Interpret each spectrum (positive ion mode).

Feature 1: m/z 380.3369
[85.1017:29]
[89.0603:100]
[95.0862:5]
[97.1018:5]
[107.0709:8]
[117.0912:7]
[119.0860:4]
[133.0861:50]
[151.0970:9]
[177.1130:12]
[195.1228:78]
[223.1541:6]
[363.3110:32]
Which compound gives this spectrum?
Precursor loses NH3 to 363.3110. Assigned ions: 363.3110 C20H43O5+, 195.1228 C8H19O5+. [M+NH4]+ of C20H42O5; probably 3,6,9,12-Tetraoxatetracosan-1-ol, CCCCCCCCCCCCOCCOCCOCCOCCO or a near isomer. Likely class: Organooxygen compounds. Confidence 0.81. Eluted at 649 s.
Chance of each structure for C20H42O5 [M+NH4]+: 3,6,9,12-Tetraoxatetracosan-1-ol, CCCCCCCCCCCCOCCOCCOCCOCCO: 81%; 2-[2-[2-[2-(3-methylundecoxy)ethoxy]ethoxy]ethoxy]ethanol, CCCCCCCCC(C)CCOCCOCCOCCOCCO: 6%; none of these: 13%

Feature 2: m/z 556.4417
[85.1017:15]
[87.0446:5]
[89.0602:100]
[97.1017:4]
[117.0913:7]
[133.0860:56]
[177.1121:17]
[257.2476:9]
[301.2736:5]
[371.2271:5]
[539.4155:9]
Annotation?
Peaks explained: 539.4155 C28H59O9+, 257.2476 C16H33O2+, 177.1121 C8H17O4+, 133.0860 C6H13O3+, 89.0602 C4H9O2+, 85.1017 C6H13+. [M+NH4]+ of C28H58O9; a weak lead is Octaethylene glycol monododecyl ether, CCCCCCCCCCCCOCCOCCOCCOCCOCCOCCOCCOCCO or something close to it. Likely class: Organooxygen compounds. Confidence 0.58. Eluted at 650 s.
Chance of each structure for C28H58O9 [M+NH4]+: Octaethylene glycol monododecyl ether, CCCCCCCCCCCCOCCOCCOCCOCCOCCOCCOCCOCCO: 58%; none of these: 42%

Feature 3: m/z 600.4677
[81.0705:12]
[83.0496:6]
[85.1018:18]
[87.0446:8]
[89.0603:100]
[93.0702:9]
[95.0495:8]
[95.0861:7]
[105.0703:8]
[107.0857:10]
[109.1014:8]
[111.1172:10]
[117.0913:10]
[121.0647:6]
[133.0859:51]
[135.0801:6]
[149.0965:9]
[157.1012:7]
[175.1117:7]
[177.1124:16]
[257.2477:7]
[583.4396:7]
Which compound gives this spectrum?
Fragment formulas: 133.0859 C6H13O3+, 89.0603 C4H9O2+, 85.1018 C6H13+. [M+NH4]+ of C30H62O10; probably Polidocanol, CCCCCCCCCCCCOCCOCCOCCOCCOCCOCCOCCOCCOCCO or a near isomer. Confidence 0.89. Eluted at 650 s.
Chance of each structure for C30H62O10 [M+NH4]+: Polidocanol, CCCCCCCCCCCCOCCOCCOCCOCCOCCOCCOCCOCCOCCO: 27%; none of these: 73%

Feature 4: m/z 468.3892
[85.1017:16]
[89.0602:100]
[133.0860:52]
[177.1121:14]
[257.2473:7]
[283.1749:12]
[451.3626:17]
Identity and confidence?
Fragments: 451.3626 C24H51O7+, 85.1017 C6H13+. C24H54NO7+; most likely C24H50O7 as [M+NH4]+. No structure assigned. Confidence 0.82. Eluted at 651 s.
Chance of each structure for C24H50O7 [M+NH4]+: Hexaethylene glycol monododecyl ether, CCCCCCCCCCCCOCCOCCOCCOCCOCCOCCO: 38%; CCCCCCCCCCC(C)OCCOCCOCCOCCOCCOCCO (in silico): 5%; none of these: 57%

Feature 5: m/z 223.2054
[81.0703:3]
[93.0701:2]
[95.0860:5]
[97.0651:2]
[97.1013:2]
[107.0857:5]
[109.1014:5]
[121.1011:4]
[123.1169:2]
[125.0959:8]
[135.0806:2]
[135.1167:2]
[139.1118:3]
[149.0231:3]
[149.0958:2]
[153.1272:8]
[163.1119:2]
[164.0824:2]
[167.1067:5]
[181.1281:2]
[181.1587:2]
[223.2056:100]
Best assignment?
Precursor loses C3H6 to 181.1587. Peaks explained: 153.1272 C10H17O+, 125.0959 C8H13O+, 107.0857 C8H11+, 95.0860 C7H11+. C15H27O+; most likely C15H26O as [M+H]+. No structure assigned. Confidence 0.86. Eluted at 652 s.

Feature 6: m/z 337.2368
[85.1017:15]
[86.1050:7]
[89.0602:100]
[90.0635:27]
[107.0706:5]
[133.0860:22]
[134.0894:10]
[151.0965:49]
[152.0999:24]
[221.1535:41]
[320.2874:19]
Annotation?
Fragments: 221.1535 C14H21O2+, 151.0965 C6H15O4+, 107.0706 C4H11O3+, 85.1017 C6H13+. C20H33O4+; most likely C20H32O4 as [M+H]+. No structure assigned. Confidence 0.84. Eluted at 652 s.

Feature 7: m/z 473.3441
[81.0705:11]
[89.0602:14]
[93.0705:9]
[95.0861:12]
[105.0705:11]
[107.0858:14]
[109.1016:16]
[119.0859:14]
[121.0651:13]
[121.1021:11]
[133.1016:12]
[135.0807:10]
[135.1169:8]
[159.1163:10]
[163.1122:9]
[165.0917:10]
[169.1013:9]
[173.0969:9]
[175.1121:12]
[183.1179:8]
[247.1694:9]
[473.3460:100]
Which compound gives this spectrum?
C24H50NaO7+; most likely C24H50O7 as [M+Na]+. No structure assigned. Likely class: Organooxygen compounds. This ion alone may not settle the call. Confidence 0.74. Eluted at 653 s.

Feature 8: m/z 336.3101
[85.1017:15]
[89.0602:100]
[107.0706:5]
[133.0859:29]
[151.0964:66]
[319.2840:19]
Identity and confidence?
Precursor loses NH3 to 319.2840. Peaks explained: 319.2840 C18H39O4+, 151.0964 C6H15O4+. [M+NH4]+ of C18H38O4; probably Triethylene Glycol Monododecyl Ether, CCCCCCCCCCCCOCCOCCOCCO or a near isomer. Likely class: Organooxygen compounds. Confidence 0.72. Eluted at 653 s.
Chance of each structure for C18H38O4 [M+NH4]+: Triethylene Glycol Monododecyl Ether, CCCCCCCCCCCCOCCOCCOCCO: 72%; 2-[2-[2-(10-methylundecoxy)ethoxy]ethoxy]ethanol, CC(C)CCCCCCCCCOCCOCCOCCO: 6%; 2-[2-[2-(3-methylundecoxy)ethoxy]ethoxy]ethanol, CCCCCCCCC(C)CCOCCOCCOCCO: 5%; 2-[2-[2-(9-methylundecoxy)ethoxy]ethoxy]ethanol, CCC(C)CCCCCCCCOCCOCCOCCO: 4%; 2-[2-[2-(5-methylundecoxy)ethoxy]ethoxy]ethanol, CCCCCCC(C)CCCCOCCOCCOCCO: 3%; none of these: 10%

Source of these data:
Source given for the study: environmental samples
MS platform: Q Exactive
Material: seawater dissolved organic matter
Extract: solid-phase extraction, PPL cartridge
Setting: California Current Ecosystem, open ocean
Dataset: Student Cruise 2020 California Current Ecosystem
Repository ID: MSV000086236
